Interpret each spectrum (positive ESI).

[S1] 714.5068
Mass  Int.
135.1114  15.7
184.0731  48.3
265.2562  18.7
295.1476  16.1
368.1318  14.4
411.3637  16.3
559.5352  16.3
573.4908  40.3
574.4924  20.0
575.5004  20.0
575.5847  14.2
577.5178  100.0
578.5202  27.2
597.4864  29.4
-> Best ion formula, uncertain: C39H73NO8P+. Likely class: Glycerophospholipids. Estimated probability 0.83. Retention time: 520 s.
Peak assignments: 295.1476 = C23H19+ | 411.3637 = C29H47O+ | 573.4908 = C37H65O4+ loss of C2H8NO4P | 575.5004 = C37H67O4+ loss of C2H6NO4P | 577.5178 = C37H69O4+ loss of C2H4NO4P

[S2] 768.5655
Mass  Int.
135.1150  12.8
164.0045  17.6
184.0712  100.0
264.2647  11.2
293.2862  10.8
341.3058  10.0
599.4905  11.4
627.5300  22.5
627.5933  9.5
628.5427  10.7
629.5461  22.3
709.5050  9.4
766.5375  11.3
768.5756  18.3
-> C42H79N3O7P+; most likely C42H75N2O7P as [M+NH4]+. No structure assigned. Estimated probability 0.75. Retention time: 524 s.
Peak assignments: 135.1150 = C10H15+

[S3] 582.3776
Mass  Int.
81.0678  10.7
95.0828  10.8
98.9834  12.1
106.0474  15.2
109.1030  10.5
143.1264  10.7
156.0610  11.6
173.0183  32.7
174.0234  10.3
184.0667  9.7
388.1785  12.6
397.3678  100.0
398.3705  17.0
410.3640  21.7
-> Likely the lipid LPS 22:0 (C28H56NO9P, [M+H]+). Retention time: 527 s.

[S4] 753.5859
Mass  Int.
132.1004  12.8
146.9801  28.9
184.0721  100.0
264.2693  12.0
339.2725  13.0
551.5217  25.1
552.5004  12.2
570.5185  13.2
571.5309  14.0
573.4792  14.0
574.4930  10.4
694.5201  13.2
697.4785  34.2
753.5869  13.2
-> Best ion formula, uncertain: C43H82N2O6P+. This scan alone may not settle the call. Estimated probability 0.67. Retention time: 534 s.
Peak assignments: 132.1004 = C6H14NO2+ | 264.2693 = C18H34N+ | 694.5201 = C40H73NO6P+ loss of C3H9N | 753.5869 = C43H82N2O6P+ precursor

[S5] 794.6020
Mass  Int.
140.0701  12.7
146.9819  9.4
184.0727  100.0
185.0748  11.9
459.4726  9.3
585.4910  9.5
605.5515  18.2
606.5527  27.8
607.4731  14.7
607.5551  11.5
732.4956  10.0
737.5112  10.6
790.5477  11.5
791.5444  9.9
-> A weak lead: PC O-38:4;O, C46H86NO8P, [M+H-H2O]+. Estimated probability 0.58. Retention time: 548 s.
Peak assignments: 140.0701 = C7H10NO2+ | 605.5515 = C39H73O4+ loss of C7H12NO3P | 606.5527 = C35H77NO4P+ loss of C11H8O3

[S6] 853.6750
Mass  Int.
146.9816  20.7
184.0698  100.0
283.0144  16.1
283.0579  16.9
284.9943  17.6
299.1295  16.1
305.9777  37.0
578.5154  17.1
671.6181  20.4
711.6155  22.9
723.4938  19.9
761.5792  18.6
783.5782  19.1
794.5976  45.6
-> Best ion formula, uncertain: C49H94N2O7P+. This scan alone may not settle the call. Retention time: 557 s.

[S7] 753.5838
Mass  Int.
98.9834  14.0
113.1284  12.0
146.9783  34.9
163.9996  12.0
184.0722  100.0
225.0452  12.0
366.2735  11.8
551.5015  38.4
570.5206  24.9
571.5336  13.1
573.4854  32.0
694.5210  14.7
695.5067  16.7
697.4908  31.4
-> Best ion formula, uncertain: C43H82N2O6P+. This scan alone may not settle the call. Retention time: 561 s.

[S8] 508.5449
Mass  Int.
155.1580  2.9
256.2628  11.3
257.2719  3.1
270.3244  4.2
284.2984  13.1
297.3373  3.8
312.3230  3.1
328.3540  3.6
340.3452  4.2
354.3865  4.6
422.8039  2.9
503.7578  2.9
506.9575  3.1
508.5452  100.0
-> Best ion formula, uncertain: C34H70NO+. This scan alone may not settle the call. Retention time: 570 s.

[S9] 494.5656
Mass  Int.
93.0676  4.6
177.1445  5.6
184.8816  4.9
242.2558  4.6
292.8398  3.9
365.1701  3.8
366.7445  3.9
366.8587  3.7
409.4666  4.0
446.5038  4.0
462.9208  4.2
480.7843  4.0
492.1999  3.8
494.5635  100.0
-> Best ion formula, uncertain: C34H72N+. Retention time: 575 s.

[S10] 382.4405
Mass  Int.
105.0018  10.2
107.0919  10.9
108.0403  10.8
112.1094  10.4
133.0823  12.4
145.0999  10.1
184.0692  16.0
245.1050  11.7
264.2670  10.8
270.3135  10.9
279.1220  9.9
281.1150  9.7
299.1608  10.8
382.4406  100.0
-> Best ion formula, uncertain: C26H56N+. Retention time: 579 s.

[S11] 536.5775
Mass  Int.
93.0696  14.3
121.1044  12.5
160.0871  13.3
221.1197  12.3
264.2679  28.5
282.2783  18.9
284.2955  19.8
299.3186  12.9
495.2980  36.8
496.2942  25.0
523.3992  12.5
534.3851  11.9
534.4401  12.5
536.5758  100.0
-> Best ion formula, uncertain: C36H74NO+. This scan alone may not settle the call. Some main peaks are unassigned, so the spectrum may be mixed. Retention time: 584 s.

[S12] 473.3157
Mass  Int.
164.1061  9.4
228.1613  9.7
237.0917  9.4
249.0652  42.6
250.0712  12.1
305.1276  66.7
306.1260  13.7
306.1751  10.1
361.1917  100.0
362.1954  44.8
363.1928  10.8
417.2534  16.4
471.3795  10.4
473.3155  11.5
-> C29H46O3P+; most likely C29H45O3P as [M+H]+. No structure assigned. This scan alone may not settle the call. Estimated probability 0.88. Retention time: 585 s.
Peak assignments: 249.0652 = C13H14O3P+ | 305.1276 = C17H22O3P+ loss of C12H24 | 361.1917 = C21H30O3P+ loss of C8H16 | 417.2534 = C25H38O3P+ loss of C4H8 | 473.3155 = C29H46O3P+ precursor
Candidates for C29H45O3P [M+H]+, with the chance of each: CC(C)(C)c1ccc(OP(C)(=O)Oc2ccc(C(C)(C)C)cc2C(C)(C)C)c(C(C)(C)C)c1 0.22 | bis(2,4-ditert-butylphenyl) methyl phosphite, COP(Oc1ccc(C(C)(C)C)cc1C(C)(C)C)Oc1ccc(C(C)(C)C)cc1C(C)(C)C 0.12 | Cc1cc(C(C)(C)C)c(OP(O)Oc2ccc(C(C)(C)C)cc2C(C)(C)C)c(C(C)(C)C)c1 0.10 | not listed 0.56

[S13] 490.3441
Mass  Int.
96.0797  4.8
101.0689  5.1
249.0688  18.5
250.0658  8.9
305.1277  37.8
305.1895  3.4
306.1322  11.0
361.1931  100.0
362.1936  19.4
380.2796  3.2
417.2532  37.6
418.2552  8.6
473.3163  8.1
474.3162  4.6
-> Best ion formula, uncertain: C31H44N3O2+. This scan alone may not settle the call. Retention time: 587 s.

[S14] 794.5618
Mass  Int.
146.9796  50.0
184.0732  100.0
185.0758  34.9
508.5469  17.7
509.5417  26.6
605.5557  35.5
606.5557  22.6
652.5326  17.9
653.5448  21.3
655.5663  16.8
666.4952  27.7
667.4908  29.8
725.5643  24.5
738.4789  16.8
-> Best ion formula, uncertain: C45H81NO8P+. This scan alone may not settle the call. Estimated probability 0.68. Retention time: 598 s.
Peak assignments: 508.5469 = C34H70NO+ | 655.5663 = C43H75O4+ loss of C2H6NO4P

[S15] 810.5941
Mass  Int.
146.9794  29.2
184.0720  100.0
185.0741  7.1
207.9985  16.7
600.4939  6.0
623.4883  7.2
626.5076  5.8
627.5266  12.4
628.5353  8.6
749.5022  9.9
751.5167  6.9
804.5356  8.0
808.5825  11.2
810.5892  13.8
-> C46H85NO8P+; most likely C46H84NO8P as [M+H]+. No structure assigned. Likely class: Glycerophospholipids. Estimated probability 0.75. Retention time: 603 s.
Peak assignments: 207.9985 = C5H7NO6P+ | 600.4939 = C38H66NO4+ | 628.5353 = C37H75NO4P+ loss of C9H10O4

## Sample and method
Organism listed for the study: Homo sapiens
Acquired on: maXis
Preparation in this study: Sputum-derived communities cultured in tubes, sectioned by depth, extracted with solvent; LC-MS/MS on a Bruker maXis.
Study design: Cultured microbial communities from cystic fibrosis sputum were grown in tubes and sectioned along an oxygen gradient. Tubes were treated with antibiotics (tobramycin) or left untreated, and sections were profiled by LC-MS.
Sample metadata: material: sputum culture section; treatment: tobramycin
Project: 3D WinCF Tubes
Tags: cystic fibrosis
